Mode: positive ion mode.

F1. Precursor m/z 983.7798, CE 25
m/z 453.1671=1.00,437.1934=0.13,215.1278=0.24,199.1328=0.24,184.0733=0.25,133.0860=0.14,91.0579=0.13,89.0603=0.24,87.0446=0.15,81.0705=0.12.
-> Small ions: 89.0603 C4H9O2+, 87.0446 C4H7O2+, 81.0705 C6H9+. Possible markers: 89.0603 (polyethylene glycol unit). Formula: undetermined. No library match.

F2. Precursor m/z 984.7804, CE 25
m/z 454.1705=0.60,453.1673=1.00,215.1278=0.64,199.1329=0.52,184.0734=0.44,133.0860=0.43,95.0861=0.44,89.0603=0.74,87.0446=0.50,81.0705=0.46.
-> Small ions: 95.0861 C7H11+, 89.0603 C4H9O2+, 87.0446 C4H7O2+, 81.0705 C6H9+. Possible markers: 89.0603 (polyethylene glycol unit). Formula: undetermined. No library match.

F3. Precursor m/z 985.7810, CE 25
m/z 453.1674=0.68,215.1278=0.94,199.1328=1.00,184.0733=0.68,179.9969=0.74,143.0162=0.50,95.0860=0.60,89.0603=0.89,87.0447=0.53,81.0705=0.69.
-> Small ions: 95.0860 C7H11+, 89.0603 C4H9O2+, 87.0447 C4H7O2+, 81.0705 C6H9+. Possible markers: 89.0603 (polyethylene glycol unit). Formula: undetermined. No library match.

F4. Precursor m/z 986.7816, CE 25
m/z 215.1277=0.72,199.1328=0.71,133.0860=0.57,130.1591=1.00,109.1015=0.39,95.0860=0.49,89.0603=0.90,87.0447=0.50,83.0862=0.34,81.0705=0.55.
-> Small ions: 109.1015 C8H13+, 95.0860 C7H11+, 89.0603 C4H9O2+, 87.0447 C4H7O2+, 83.0862 C6H11+, 81.0705 C6H9+. Possible markers: 89.0603 (polyethylene glycol unit). Formula: undetermined. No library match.

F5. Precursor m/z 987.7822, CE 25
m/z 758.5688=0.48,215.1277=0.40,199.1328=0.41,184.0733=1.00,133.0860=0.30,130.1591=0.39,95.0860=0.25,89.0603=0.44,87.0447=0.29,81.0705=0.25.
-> Small ions: 95.0860 C7H11+, 89.0603 C4H9O2+, 87.0447 C4H7O2+, 81.0705 C6H9+. Possible markers: 89.0603 (polyethylene glycol unit). Formula: undetermined. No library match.

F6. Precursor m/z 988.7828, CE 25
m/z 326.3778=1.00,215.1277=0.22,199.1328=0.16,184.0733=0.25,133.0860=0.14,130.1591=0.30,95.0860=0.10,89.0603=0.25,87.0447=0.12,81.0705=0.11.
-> Small ions: 95.0860 C7H11+, 89.0603 C4H9O2+, 87.0447 C4H7O2+, 81.0705 C6H9+. Possible markers: 89.0603 (polyethylene glycol unit). Formula: undetermined. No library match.

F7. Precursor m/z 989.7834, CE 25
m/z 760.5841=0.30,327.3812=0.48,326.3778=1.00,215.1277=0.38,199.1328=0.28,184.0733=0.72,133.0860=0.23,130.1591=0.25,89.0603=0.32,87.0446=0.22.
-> Small ions: 89.0603 C4H9O2+, 87.0446 C4H7O2+. Possible markers: 89.0603 (polyethylene glycol unit). Formula: undetermined. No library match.

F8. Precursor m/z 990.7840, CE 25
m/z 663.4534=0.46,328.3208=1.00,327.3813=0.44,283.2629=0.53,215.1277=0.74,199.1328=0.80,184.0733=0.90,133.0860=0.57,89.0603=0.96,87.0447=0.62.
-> Small ions: 89.0603 C4H9O2+, 87.0447 C4H7O2+. Possible markers: 89.0603 (polyethylene glycol unit). Formula: undetermined. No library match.

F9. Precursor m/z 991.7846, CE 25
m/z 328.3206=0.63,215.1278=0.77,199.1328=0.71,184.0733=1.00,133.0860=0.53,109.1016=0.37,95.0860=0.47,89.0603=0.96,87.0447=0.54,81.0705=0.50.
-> Small ions: 109.1016 C8H13+, 95.0860 C7H11+, 89.0603 C4H9O2+, 87.0447 C4H7O2+, 81.0705 C6H9+. Possible markers: 89.0603 (polyethylene glycol unit). Formula: undetermined. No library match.

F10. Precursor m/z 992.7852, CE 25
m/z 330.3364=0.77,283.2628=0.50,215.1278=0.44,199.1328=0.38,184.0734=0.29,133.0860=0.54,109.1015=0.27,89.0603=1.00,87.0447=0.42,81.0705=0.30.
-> Small ions: 109.1015 C8H13+, 89.0603 C4H9O2+, 87.0447 C4H7O2+, 81.0705 C6H9+. Possible markers: 89.0603 (polyethylene glycol unit). Formula: undetermined. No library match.

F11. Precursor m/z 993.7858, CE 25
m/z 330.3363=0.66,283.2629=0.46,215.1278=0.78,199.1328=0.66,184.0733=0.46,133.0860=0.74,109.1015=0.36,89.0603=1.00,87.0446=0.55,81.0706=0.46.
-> Small ions: 109.1015 C8H13+, 89.0603 C4H9O2+, 87.0446 C4H7O2+, 81.0706 C6H9+. Possible markers: 89.0603 (polyethylene glycol unit). Formula: undetermined. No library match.

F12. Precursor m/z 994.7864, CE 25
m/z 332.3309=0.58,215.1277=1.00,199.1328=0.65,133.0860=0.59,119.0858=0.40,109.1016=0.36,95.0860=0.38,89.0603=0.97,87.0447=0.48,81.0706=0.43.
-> Small ions: 109.1016 C8H13+, 95.0860 C7H11+, 89.0603 C4H9O2+, 87.0447 C4H7O2+, 81.0706 C6H9+. Possible markers: 89.0603 (polyethylene glycol unit). Formula: undetermined. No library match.

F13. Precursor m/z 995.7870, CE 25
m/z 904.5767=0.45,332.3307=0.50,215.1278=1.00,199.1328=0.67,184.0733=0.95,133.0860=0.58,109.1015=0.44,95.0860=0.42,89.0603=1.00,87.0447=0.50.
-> Small ions: 109.1015 C8H13+, 95.0860 C7H11+, 89.0603 C4H9O2+, 87.0447 C4H7O2+. Possible markers: 89.0603 (polyethylene glycol unit). Formula: undetermined. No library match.

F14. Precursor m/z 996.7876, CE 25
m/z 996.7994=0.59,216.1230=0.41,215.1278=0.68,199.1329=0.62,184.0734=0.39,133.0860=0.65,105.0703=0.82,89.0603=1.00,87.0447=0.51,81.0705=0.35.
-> Small ions: 105.0703 C8H9+, 89.0603 C4H9O2+, 87.0447 C4H7O2+, 81.0705 C6H9+. Possible markers: 89.0603 (polyethylene glycol unit). Formula: undetermined. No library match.

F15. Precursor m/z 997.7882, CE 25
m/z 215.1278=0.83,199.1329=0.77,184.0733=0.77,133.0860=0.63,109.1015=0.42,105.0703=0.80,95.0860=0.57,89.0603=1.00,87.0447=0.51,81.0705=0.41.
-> Small ions: 109.1015 C8H13+, 105.0703 C8H9+, 95.0860 C7H11+, 89.0603 C4H9O2+, 87.0447 C4H7O2+, 81.0705 C6H9+. Possible markers: 89.0603 (polyethylene glycol unit). Formula: undetermined. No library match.

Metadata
Sample origin: Mus musculus
Acquired on: Thermo Q Exactive Plus Orbitrap
Preparation in this study: Liver homogenized in water, extracted with CHCl3/MeOH with internal standards, phase separation with ammonium acetate; direct infusion ESI positive on Q Exactive Plus, LipidXplorer quantification.
Treatment: vehicle (PBS)
Material: liver
Time: 12 weeks
Sample metadata: chromatography: None (Direct infusion); condition: PBS
Dataset: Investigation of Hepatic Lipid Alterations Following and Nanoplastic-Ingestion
